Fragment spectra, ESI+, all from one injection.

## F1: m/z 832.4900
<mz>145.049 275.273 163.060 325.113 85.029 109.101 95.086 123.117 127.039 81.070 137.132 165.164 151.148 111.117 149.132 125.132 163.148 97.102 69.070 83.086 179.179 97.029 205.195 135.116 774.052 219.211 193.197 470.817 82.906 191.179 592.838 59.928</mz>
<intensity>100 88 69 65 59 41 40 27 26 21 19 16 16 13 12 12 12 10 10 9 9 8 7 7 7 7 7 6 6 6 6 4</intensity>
Small ions: 165.164 C12H21+, 163.148 C12H19+, 151.148 C11H19+, 149.132 C11H17+, 137.132 C10H17+, 125.132 C9H17+, 111.117 C8H15+, 109.101 C8H13+, 97.102 C7H13+, 97.029 C5H5O2+, 95.086 C7H11+, 85.029 C4H5O2+, 83.086 C6H11+, 81.070 C6H9+, 69.070 C5H9+. RT = 5.1 min

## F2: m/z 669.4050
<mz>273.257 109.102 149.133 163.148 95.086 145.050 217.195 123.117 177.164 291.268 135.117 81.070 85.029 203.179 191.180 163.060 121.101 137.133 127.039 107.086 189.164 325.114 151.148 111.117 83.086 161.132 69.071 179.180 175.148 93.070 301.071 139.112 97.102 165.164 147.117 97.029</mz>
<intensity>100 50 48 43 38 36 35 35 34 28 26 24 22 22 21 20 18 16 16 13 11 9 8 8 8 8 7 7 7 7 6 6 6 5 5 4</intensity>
Best ion formula, uncertain: C32H61O14+. Estimated probability 0.81. RT = 4.7 min.
Assigned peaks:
- 69.071 = C5H9+
- 81.070 = C6H9+
- 83.086 = C6H11+
- 85.029 = C4H5O2+
- 93.070 = C7H9+
- 95.086 = C7H11+
- 97.029 = C5H5O2+
- 97.102 = C7H13+
- 107.086 = C8H11+
- 109.102 = C8H13+
- 111.117 = C8H15+
- 121.101 = C9H13+
- 127.039 = C6H7O3+
- 135.117 = C10H15+
- 137.133 = C10H17+
- 139.112 = C9H15O+
- 145.050 = C6H9O4+
- 147.117 = C11H15+
- 149.133 = C11H17+
- 151.148 = C11H19+
- 163.060 = C6H11O5+
- 163.148 = C12H19+
- 165.164 = C12H21+
- 175.148 = C13H19+
- 177.164 = C13H21+
- 179.180 = C13H23+
- 189.164 = C14H21+
- 191.180 = C14H23+
- 203.179 = C15H23+
- 217.195 = C16H25+
- 273.257 = C20H33+
- 291.268 = C20H35O+
- 301.071 = C16H13O6+
- 325.114 = C12H21O10+

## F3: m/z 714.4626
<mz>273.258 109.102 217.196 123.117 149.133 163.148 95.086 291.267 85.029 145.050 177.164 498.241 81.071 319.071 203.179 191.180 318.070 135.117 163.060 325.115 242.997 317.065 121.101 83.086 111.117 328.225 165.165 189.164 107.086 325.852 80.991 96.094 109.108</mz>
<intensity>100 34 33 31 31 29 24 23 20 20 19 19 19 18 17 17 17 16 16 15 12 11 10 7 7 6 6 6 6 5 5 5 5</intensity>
Small ions: 165.165 C12H21+, 163.148 C12H19+, 149.133 C11H17+, 135.117 C10H15+, 121.101 C9H13+, 111.117 C8H15+, 109.102 C8H13+, 107.086 C8H11+, 95.086 C7H11+, 85.029 C4H5O2+, 83.086 C6H11+, 81.071 C6H9+. RT = 4.7 min

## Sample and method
Sample origin: Astragalus canadensis
Instrument: Orbitrap Fusion
Study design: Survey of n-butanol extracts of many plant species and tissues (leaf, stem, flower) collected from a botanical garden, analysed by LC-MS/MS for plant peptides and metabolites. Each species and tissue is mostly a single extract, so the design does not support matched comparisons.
Setting: botanical garden, adult live plants
Title: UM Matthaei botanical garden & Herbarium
Tags: Plant peptides
